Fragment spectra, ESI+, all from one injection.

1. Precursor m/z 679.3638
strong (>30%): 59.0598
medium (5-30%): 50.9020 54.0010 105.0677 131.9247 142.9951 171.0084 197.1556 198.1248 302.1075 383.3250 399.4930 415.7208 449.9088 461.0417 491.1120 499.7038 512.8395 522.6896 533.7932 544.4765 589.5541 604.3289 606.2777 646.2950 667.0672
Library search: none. Formula: undetermined. Mass differences fit C2H5NO2 to 604.3289. tR 3.8 min.

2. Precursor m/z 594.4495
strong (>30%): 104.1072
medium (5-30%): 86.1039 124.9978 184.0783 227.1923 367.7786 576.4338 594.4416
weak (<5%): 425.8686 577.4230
C31H65NO7P+; most likely C31H64NO7P as [M+H]+. No structure assigned. Likely class: Glycerophospholipids. (p = 0.80). tR 3.9 min.
Peaks:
594.4416 = C31H65NO7P+ (precursor)
576.4338 = C31H63NO6P+ (H2O lost)
104.1072 = C5H14NO+

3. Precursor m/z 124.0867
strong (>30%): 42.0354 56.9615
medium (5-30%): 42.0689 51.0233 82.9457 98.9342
Ion formula probably C6H10N3+. This spectrum alone may not be enough to confirm it. Much of the strong signal is not assigned to this ion. tR 4.0 min.

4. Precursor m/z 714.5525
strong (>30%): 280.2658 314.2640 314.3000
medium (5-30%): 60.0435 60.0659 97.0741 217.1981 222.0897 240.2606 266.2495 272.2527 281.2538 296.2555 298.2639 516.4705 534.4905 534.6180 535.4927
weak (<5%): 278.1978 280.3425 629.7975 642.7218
Ion formula probably C40H76NO9+. Much of the strong signal is not assigned to this ion. tR 4.1 min.

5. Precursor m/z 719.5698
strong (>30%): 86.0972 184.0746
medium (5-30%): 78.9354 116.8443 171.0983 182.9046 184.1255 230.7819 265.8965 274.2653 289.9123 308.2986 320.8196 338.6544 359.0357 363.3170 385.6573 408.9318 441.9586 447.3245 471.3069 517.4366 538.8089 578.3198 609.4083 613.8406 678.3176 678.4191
Ion formula probably C39H80N2O7P+. tR 4.1 min.

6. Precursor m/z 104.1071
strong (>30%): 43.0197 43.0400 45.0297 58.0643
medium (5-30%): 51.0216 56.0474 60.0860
The ion is C5H14NO+. Much of the strong signal is not assigned to this ion. tR 4.1 min.

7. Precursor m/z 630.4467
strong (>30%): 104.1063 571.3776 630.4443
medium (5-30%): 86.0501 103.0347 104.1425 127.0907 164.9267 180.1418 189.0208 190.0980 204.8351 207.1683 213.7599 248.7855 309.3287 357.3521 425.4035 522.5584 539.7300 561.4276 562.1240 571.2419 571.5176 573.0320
Ion formula probably C32H66NNaO7P+. tR 4.1 min.

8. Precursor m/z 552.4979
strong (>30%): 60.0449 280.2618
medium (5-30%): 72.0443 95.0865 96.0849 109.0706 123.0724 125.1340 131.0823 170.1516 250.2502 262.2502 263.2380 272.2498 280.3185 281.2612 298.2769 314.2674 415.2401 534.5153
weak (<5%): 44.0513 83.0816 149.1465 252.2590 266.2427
C34H66NO4+; most likely C34H65NO4 as [M+H]+. No structure assigned. (p = 0.74). tR 4.4 min.
Peaks:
314.2674 = C18H36NO3+
280.2618 = C18H34NO+
72.0443 = C3H6NO+
60.0449 = C2H6NO+

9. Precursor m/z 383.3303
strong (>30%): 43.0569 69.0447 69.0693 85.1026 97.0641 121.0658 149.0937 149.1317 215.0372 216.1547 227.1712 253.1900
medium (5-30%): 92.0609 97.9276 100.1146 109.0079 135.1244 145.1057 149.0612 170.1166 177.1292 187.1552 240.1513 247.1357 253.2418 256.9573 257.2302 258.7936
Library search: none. Formula: undetermined. tR 4.5 min.

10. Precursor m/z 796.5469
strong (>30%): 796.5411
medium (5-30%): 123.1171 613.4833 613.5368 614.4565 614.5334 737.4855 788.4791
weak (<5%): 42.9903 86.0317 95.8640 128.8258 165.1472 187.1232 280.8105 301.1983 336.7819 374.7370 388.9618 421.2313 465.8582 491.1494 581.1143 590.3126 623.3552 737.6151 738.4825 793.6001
Tentatively the lipid PC 34:2;O (C42H80NO9P, [M+Na]+). tR 4.5 min.

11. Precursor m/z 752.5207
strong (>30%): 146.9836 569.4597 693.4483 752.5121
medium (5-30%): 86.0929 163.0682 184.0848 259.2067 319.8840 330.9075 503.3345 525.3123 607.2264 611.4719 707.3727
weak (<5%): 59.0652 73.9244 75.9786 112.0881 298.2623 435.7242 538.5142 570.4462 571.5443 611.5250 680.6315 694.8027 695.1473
The ion is C40H76NNaO8P+. tR 4.6 min.

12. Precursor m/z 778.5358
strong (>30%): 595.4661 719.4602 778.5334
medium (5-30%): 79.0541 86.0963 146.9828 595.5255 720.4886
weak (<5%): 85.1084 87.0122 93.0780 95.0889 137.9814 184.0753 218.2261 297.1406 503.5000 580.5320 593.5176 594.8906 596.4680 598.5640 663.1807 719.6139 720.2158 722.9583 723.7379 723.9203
C42H78NNaO8P+; most likely C42H78NO8P as [M+Na]+. No structure assigned. Likely class: Glycerophospholipids. (p = 0.83). tR 4.6 min.
Peaks:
778.5334 = C42H78NNaO8P+ (precursor)
720.4886 = C39H72NNaO7P+ (C3H6O lost)
719.4602 = C39H69NaO8P+ (C3H9N lost)
184.0753 = C12H10NO+
146.9828 = C4H4O4P+
86.0963 = C5H12N+
79.0541 = C6H7+

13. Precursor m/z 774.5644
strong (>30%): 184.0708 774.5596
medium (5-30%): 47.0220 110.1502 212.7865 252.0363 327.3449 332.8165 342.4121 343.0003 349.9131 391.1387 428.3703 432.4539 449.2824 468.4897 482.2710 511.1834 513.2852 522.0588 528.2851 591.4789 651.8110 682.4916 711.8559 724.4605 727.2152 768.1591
Ion formula probably C42H81NO9P+. tR 4.7 min.

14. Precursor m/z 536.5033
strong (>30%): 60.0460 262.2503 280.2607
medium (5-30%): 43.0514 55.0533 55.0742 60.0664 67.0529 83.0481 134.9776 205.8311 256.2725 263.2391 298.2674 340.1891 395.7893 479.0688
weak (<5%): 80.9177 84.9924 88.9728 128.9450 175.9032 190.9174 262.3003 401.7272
Ion formula probably C34H66NO3+. tR 4.7 min.

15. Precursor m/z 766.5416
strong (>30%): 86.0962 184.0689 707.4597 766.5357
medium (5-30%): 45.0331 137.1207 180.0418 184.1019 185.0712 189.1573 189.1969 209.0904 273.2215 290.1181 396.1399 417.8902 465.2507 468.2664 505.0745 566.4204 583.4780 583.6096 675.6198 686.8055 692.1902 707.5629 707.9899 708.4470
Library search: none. Formula: undetermined. tR 4.9 min.

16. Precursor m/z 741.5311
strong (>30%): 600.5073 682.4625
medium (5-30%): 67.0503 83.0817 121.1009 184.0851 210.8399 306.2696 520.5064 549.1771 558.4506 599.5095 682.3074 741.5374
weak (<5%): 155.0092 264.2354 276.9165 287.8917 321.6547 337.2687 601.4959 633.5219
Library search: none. Formula: undetermined. Mass differences fit C2H8NO4P to 600.5073. tR 4.9 min.

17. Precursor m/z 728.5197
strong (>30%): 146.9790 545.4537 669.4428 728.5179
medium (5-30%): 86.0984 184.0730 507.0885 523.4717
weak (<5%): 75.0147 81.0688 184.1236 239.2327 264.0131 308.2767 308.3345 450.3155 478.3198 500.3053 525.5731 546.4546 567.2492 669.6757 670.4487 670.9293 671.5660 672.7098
C38H76NNaO8P+; most likely C38H76NO8P as [M+Na]+. No structure assigned. Likely class: Glycerophospholipids. (p = 0.72). tR 4.9 min.
Peaks:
728.5179 = C38H76NNaO8P+ (precursor)
669.4428 = C35H67NaO8P+ (C3H9N lost)
545.4537 = C35H61O4+
523.4717 = C36H61NO+•
450.3155 = C24H45NNaO5+
81.0688 = C6H9+

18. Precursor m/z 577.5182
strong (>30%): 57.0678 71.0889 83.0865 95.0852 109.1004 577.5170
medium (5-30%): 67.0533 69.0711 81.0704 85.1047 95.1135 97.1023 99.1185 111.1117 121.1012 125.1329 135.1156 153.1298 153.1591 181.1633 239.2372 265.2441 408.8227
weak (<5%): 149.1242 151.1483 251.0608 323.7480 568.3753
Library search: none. Formula: undetermined. tR 4.9 min.

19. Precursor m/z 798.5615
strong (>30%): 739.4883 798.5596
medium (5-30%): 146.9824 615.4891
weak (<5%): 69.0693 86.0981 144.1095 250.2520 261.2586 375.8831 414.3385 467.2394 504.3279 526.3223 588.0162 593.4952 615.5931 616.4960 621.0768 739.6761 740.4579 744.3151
The ion is C42H82NNaO9P+. tR 4.9 min.

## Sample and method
Study design: Weanling rodents were fed a zinc-deficient, zinc-sufficient control, or zinc-replenished diet, and esophageal epithelium metabolites were profiled. The study asks how zinc status changes esophagus metabolites. This run is a pooled quality control injection.
This injection: method: Q-TOF LC-MS/MS positive mode; run type: pooled QC
Title: Metabolomics Workbench ST000330 - GNPS - Effects of Zinc on GI tract metabolites (Part 1: Esophagus)
